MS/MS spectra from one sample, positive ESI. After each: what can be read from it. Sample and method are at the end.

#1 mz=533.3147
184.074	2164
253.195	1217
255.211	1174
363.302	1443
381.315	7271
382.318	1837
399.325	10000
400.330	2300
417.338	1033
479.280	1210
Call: Tentative composition C27H49O8S+. This scan alone may not settle the call. Much of the strong signal is not assigned to this ion. Eluted at 4.7 min.

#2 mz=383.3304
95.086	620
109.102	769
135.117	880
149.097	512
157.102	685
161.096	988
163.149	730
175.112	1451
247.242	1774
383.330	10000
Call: [M+H]+ of C27H42O; best candidate, uncertain: CC(C)CCCC(C)C1CCC2C3=CC=C4CC(=O)CCC4(C)C3CCC21C. Class: Steroids and steroid derivatives. Estimated probability 0.64. Eluted at 9.0 min.
Fragment ions: 383.330 C27H43O+ (precursor); 247.242 C18H31+; 175.112 C12H15O+; 163.149 C12H19+; 161.096 C11H13O+; 157.102 C12H13+; 149.097 C10H13O+; 135.117 C10H15+; 109.102 C8H13+; 95.086 C7H11+
Ranked candidates for C27H42O [M+H]+: 64% CC(C)CCCC(C)C1CCC2C3=CC=C4CC(=O)CCC4(C)C3CCC21C; 10% 3,5-cholestadien-7-one, CC(C)CCCC(C)C1CCC2C3C(=O)C=C4C=CCCC4(C)C3CCC12C; 26% none of these

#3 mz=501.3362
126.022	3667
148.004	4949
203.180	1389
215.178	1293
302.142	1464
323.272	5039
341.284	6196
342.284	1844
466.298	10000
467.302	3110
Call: Likely Taurolithocholic acid, CC(CCC(=O)NCCS(=O)(=O)O)C1CCC2C3CCC4CC(O)CCC4(C)C3CCC12C or a close isomer (C26H45NO5S, [M+NH4]+). Class: Steroids and steroid derivatives. This scan alone may not settle the call. Estimated probability 0.86. Eluted at 5.2 min.
Fragment ions: 466.298 C26H44NO4S+; 341.284 C24H37O+; 323.272 C24H35+; 302.142 C14H24NO4S+; 203.180 C15H23+; 126.022 C2H8NO3S+
Ranked candidates for C26H45NO5S [M+NH4]+: 38% Taurolithocholic acid, CC(CCC(=O)NCCS(=O)(=O)O)C1CCC2C3CCC4CC(O)CCC4(C)C3CCC12C; 3% CC(CCC(=O)NCCS(=O)(=O)O)C1CCC2C3CCC4CC(O)CCC4(C)C3CC(C)C12; 59% none of these

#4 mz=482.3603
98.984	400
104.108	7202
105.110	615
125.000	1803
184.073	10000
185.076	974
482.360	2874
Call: Likely the lipid LPC O-16:0 (C24H52NO6P, [M+H]+). Estimated probability 0.73. Eluted at 6.0 min.
Fragment ions: 482.360 C24H53NO6P+ (precursor); 184.073 C5H15NO4P+; 125.000 C2H6O4P+; 104.108 C5H14NO+; 98.984 H4O4P+

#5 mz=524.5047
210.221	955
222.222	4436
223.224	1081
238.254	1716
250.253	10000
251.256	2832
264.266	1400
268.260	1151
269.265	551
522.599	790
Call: Candidate ion formulas, none certain: C33H66NO3+ (score 0.14, explains 26%). Eluted at 9.1 min.

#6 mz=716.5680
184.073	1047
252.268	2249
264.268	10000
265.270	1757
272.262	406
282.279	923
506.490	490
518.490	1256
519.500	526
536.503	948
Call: Likely the lipid HexCer 34:1;O3 (C40H77NO9, [M+H]+). Estimated probability 0.70. Eluted at 8.4 min.
Fragment ions: 536.503 C34H66NO3+; 282.279 C18H36NO+; 264.268 C18H34N+; 252.268 C17H34N+; 184.073 C9H12O4+•

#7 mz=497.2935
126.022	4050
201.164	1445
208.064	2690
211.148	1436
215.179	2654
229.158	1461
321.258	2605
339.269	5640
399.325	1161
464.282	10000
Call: Ion formula C27H45O6S+; adduct and structure open. This scan alone may not settle the call. Eluted at 4.7 min.

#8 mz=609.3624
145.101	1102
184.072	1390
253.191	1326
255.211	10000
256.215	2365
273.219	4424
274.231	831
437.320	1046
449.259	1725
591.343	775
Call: Tentative composition C33H53O10+. This ion alone may not settle the call. Eluted at 5.4 min.

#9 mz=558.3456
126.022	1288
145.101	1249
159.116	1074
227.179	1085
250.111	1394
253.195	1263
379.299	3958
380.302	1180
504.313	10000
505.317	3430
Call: [M+H]+ of C29H51NO7S; a weak lead is CC(CCCC(C)C1CCC2C3C(O)CC4CC(O)CCC4(C)C3CC(O)C12C)C(=O)NCCS(=O)(=O)O or something close to it. Class: Steroids and steroid derivatives. Estimated probability 0.52. Eluted at 4.7 min.
Fragment ions: 504.313 C29H46NO4S+; 379.299 C27H39O+; 253.195 C19H25+; 250.111 C10H20NO4S+; 227.179 C17H23+; 159.116 C12H15+; 145.101 C11H13+; 126.022 C2H8NO3S+
Ranked candidates for C29H51NO7S [M+H]+: 27% CC(CCCC(C)C1CCC2C3C(O)CC4CC(O)CCC4(C)C3CC(O)C12C)C(=O)NCCS(=O)(=O)O; 6% CC(CCCC(C)C1C(O)CC2C3C(O)CC4CC(O)CCC4(C)C3CCC21C)C(=O)NCCS(=O)(=O)O (in silico); 5% CC(CCCC(C)C1CCC2C3C(O)CC4CC(O)CC(O)C4(C)C3CCC12C)C(=O)NCCS(=O)(=O)O; 62% none of these

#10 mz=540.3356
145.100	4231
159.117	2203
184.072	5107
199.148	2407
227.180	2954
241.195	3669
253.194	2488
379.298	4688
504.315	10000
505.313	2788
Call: Mass differences fit 2 H2O to 504.315. By mass alone: 159.117 C12H15+. Eluted at 4.8 min.

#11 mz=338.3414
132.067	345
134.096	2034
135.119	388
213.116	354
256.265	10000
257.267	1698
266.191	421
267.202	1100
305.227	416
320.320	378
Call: [M+H]+ of C22H43NO; a weak lead is N-cyclohexylhexadecanamide, CCCCCCCCCCCCCCCC(=O)NC1CCCCC1 or something close to it. This scan alone may not settle the call. Estimated probability 0.67. Eluted at 8.1 min.
Fragment ions: 256.265 C16H34NO+
Ranked candidates for C22H43NO [M+H]+: 67% N-cyclohexylhexadecanamide, CCCCCCCCCCCCCCCC(=O)NC1CCCCC1; 33% none of these

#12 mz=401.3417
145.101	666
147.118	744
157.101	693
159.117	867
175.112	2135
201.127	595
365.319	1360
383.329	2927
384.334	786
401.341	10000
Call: C27H45O2+; most likely C27H44O2 as [M+H]+. No structure assigned. Estimated probability 0.93. Eluted at 7.9 min.
Fragment ions: 401.341 C27H45O2+ (precursor); 365.319 C27H41+; 201.127 C14H17O+; 175.112 C12H15O+; 159.117 C12H15+; 157.101 C12H13+; 145.101 C11H13+
Ranked candidates for C27H44O2 [M+H]+: 38% 7-Oxocholesterol, CC(C)CCCC(C)C1CCC2C3C(=O)C=C4CC(O)CCC4(C)C3CCC12C; 10% CC(C)CCCC(C)C1CCC2C3C(=O)C=C4CCCC(O)C4(C)C3CCC12C; 6% CC(C)CCCC(C)C1CCC2C3CC=C4CC(O)CC(=O)C4(C)C3CCC12C; 5% alfacalcidol, C=C1C(=CC=C2CCCC3(C)C2CCC3C(C)CCCC(C)C)CC(O)CC1O; 4% CC(C)CCCC(C)C1CCC2C3=C(C(=O)CC21C)C1(C)CCC(O)CC1CC3; 37% none of these

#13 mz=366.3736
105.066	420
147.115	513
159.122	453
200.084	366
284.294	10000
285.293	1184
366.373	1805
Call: Likely N-cyclohexyloctadecanamide, CCCCCCCCCCCCCCCCCC(=O)NC1CCCCC1 or a close isomer (C24H47NO, [M+H]+). This scan alone may not settle the call. Estimated probability 0.73. Eluted at 8.5 min.
Fragment ions: 366.373 C24H48NO+ (precursor); 284.294 C18H38NO+
Ranked candidates for C24H47NO [M+H]+: 73% N-cyclohexyloctadecanamide, CCCCCCCCCCCCCCCCCC(=O)NC1CCCCC1; 27% none of these

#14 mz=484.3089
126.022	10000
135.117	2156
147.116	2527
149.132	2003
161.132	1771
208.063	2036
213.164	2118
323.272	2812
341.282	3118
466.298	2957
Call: [M+H]+ of C26H45NO5S; best candidate, uncertain: Taurolithocholic acid, CC(CCC(=O)NCCS(=O)(=O)O)C1CCC2C3CCC4CC(O)CCC4(C)C3CCC12C. Class: Steroids and steroid derivatives. Estimated probability 0.56. Eluted at 5.2 min.
Fragment ions: 466.298 C26H44NO4S+; 323.272 C24H35+; 213.164 C16H21+; 161.132 C12H17+; 149.132 C11H17+; 147.116 C11H15+; 135.117 C10H15+; 126.022 C2H8NO3S+
Ranked candidates for C26H45NO5S [M+H]+: 56% Taurolithocholic acid, CC(CCC(=O)NCCS(=O)(=O)O)C1CCC2C3CCC4CC(O)CCC4(C)C3CCC12C; 4% CC(CCC(=O)NCCS(=O)(=O)O)C1CCC2C3CCC4CC(O)CCC4(C)C3CC(C)C12; 40% none of these

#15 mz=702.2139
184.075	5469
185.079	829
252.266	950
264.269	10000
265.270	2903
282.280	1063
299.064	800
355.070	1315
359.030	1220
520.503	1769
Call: Reads as siloxane background ion. This scan alone may not settle the call. Estimated probability 0.93. Eluted at 8.5 min.

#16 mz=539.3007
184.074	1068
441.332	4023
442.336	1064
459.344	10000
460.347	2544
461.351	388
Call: C27H48NaO7S+; most likely C27H48O7S as [M+Na]+. No structure assigned. Class: Steroids and steroid derivatives. Estimated probability 0.87. Eluted at 5.2 min.
Fragment ions: 459.344 C27H48NaO4+; 184.074 C9H12O4+•

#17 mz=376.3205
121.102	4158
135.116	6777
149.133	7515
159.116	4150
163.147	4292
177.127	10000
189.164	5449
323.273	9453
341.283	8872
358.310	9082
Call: [M+H]+ of C24H41NO2; a weak lead is CC(CCC(N)=O)C1CCC2C3CCC4CC(O)CCC4(C)C3CCC12C or something close to it. Estimated probability 0.52. Eluted at 5.8 min.
Fragment ions: 358.310 C24H40NO+; 341.283 C24H37O+; 323.273 C24H35+; 189.164 C14H21+; 177.127 C12H17O+; 159.116 C12H15+; 149.133 C11H17+; 135.116 C10H15+; 121.102 C9H13+
Ranked candidates for C24H41NO2 [M+H]+: 36% CC(CCC(N)=O)C1CCC2C3CCC4CC(O)CCC4(C)C3CCC12C; 13% CC(CCC(N)=O)C1CCC2C3C(O)CC4CCCCC4(C)C3CCC12C; 51% none of these

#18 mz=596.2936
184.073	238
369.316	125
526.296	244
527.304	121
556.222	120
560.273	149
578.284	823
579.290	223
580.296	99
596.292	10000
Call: Mass differences fit H2O to 578.284, 2 H2O to 560.273. Eluted at 4.8 min.

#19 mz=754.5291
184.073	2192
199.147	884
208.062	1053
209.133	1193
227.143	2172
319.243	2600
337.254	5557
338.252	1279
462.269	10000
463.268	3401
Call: C42H76NO8S+; most likely C42H75NO8S as [M+H]+. No structure assigned. Estimated probability 0.81. Eluted at 9.0 min.
Fragment ions: 463.268 C26H39O7+; 338.252 C20H36NOS+; 337.254 C24H33O+; 227.143 C16H19O+; 209.133 C16H17+; 184.073 C9H12O4+•
Ranked candidates for C42H75NO8S [M+H]+: 16% CCCCCCCCCCCCCCCC(=O)OC1CCC2(C)C(C1)CC(O)C1C2CC(O)C2(C)C(C(C)CCC(=O)NCCS(=O)(=O)O)CCC12 (in silico); 3% CCCCCCCCCCCCCCCC(=O)OC1CC2CC(O)CCC2(C)C2CC(O)C3(C)C(C(C)CCC(=O)NCCS(=O)(=O)O)CCC3C12 (in silico); 81% none of these

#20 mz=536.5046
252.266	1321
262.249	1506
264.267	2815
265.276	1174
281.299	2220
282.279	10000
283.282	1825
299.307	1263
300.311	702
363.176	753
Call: A weak lead: Cer 34:1;O3, C34H67NO4, [M+H-H2O]+. Estimated probability 0.56. Eluted at 9.0 min.
Fragment ions: 282.279 C18H36NO+

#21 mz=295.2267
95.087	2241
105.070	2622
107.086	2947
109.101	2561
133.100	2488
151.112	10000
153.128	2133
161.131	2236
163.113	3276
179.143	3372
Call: C18H31O3+; most likely C18H30O3 as [M+H]+. No structure assigned. Estimated probability 0.78. Eluted at 6.2 min.
Fragment ions: 179.143 C12H19O+; 153.128 C10H17O+; 151.112 C10H15O+; 109.101 C8H13+; 107.086 C8H11+; 105.070 C8H9+

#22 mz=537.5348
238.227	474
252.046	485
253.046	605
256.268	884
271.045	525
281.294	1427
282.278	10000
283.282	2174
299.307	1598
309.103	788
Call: [M+H]+ of C34H68N2O2; a weak lead is N-[2-(hexadecanoylamino)ethyl]hexadecanamide, CCCCCCCCCCCCCCCC(=O)NCCNC(=O)CCCCCCCCCCCCCCC or something close to it. Class: Fatty Acyls. Estimated probability 0.52. Eluted at 9.1 min.
Fragment ions: 282.278 C18H36NO+; 281.294 C18H37N2+
Ranked candidates for C34H68N2O2 [M+H]+: 40% N-[2-(hexadecanoylamino)ethyl]hexadecanamide, CCCCCCCCCCCCCCCC(=O)NCCNC(=O)CCCCCCCCCCCCCCC; 60% none of these

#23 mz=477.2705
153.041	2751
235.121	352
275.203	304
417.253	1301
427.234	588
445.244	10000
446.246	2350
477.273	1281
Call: Tentative composition C24H37N4O6+. Estimated probability 0.67. Eluted at 5.0 min.
Fragment ions: 477.273 C24H37N4O6+ (precursor); 445.244 C23H33N4O5+; 427.234 C23H31N4O4+; 153.041 C5H5N4O2+

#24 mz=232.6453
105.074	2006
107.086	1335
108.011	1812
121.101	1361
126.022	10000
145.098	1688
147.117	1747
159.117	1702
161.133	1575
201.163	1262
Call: No annotation. Eluted at 4.5 min.

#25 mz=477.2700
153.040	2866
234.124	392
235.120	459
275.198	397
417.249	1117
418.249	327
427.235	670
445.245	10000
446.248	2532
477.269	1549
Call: Tentative composition C24H37N4O6+. Estimated probability 0.67. Eluted at 5.0 min.
Fragment ions: 477.269 C24H37N4O6+ (precursor); 445.245 C23H33N4O5+; 427.235 C23H31N4O4+; 417.249 C22H33N4O4+; 235.120 C11H15N4O2+; 153.040 C5H5N4O2+

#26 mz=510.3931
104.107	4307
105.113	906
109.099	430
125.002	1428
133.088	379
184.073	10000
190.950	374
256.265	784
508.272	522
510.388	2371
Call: Likely the lipid LPC O-18:0 (C26H56NO6P, [M+H]+). Estimated probability 0.74. Eluted at 6.6 min.
Fragment ions: 510.388 C26H57NO6P+ (precursor); 184.073 C5H15NO4P+; 104.107 C5H14NO+

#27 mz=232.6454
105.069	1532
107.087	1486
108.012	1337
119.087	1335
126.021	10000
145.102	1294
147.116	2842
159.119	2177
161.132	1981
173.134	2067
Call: No annotation. Eluted at 4.5 min.

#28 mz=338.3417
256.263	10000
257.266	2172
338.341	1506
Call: [M+H]+ of C22H43NO; a weak lead is N-cyclohexylhexadecanamide, CCCCCCCCCCCCCCCC(=O)NC1CCCCC1 or something close to it. This scan alone may not settle the call. Estimated probability 0.67. Eluted at 8.0 min.
Fragment ions: 338.341 C22H44NO+ (precursor); 256.263 C16H34NO+
Ranked candidates for C22H43NO [M+H]+: 67% N-cyclohexylhexadecanamide, CCCCCCCCCCCCCCCC(=O)NC1CCCCC1; 33% none of these

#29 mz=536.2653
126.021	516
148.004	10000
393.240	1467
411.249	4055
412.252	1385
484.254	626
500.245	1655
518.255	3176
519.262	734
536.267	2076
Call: [M+Na]+ of C26H43NO7S; a weak lead is CC(CCC(=O)NCCS(=O)(=O)O)C1CCC2C3C(O)CC4CC(O)CCC4(C)C3CC(=O)C12C or something close to it. Class: Steroids and steroid derivatives. Estimated probability 0.61. Eluted at 4.0 min.
Fragment ions: 536.267 C26H43NNaO7S+ (precursor); 518.255 C26H41NNaO6S+

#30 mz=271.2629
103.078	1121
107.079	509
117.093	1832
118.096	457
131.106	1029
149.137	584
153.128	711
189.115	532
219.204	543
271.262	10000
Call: C17H35O2+; most likely C17H34O2 as [M+H]+. No structure assigned. Eluted at 8.2 min.

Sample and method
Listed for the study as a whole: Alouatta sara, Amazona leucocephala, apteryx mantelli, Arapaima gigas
MS platform: maXis
This injection: extract: methanol, 6x diluted; method: Kinetex Polar C18, qTOF maXis, positive mode
Data set: FB-IIN-GNPS Bile acids animal extracts 88 pos
